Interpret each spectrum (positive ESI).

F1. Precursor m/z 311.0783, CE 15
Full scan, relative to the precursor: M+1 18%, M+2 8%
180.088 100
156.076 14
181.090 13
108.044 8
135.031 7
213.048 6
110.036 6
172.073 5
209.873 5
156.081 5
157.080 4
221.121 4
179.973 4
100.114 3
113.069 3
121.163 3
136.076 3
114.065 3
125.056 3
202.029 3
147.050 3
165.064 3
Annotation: Best ion formula, uncertain: C12H15N4O4S+. The call may need more than this one scan. Estimated probability 0.61. Retention 1.7 min.
Peaks: 172.073 = C6H10N3O3+; 156.081 = C11H10N+; 156.076 = C6H10N3O2+; 110.036 = C4H4N3O+; 108.044 = C6H6NO+
Candidates for C12H14N4O4S [M+H]+, with the chance of each: Sulfadimethoxine, COc1cc(NS(=O)(=O)c2ccc(N)cc2)nc(OC)n1 0.44; Sulfadoxine, COc1ncnc(NS(=O)(=O)c2ccc(N)cc2)c1OC 0.05; sulphamoprine, COc1cc(OC)nc(NS(=O)(=O)c2ccc(N)cc2)n1 0.03; not listed 0.48

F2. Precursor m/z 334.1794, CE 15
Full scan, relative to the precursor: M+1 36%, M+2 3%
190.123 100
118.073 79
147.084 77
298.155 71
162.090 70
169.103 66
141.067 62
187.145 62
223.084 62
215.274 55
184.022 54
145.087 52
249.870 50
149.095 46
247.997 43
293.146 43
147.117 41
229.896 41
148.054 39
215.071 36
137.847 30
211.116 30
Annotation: Formula candidates: C14H28N3O4S+ (56% of fragment height). Small ions: 147.117 C11H15+. Retention 4.2 min.

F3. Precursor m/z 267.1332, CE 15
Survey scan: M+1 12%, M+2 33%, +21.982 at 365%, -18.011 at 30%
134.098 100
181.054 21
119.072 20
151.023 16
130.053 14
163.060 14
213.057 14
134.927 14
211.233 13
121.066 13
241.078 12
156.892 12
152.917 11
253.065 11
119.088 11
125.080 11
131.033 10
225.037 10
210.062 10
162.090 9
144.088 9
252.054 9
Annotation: Formula candidates: C13H19N2O4+ (40% of fragment height). Small ions: 134.098 C9H12N+, 121.066 C8H9O+. Retention 3.4 min.

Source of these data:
MS platform: Waters SYNAPT G2-S
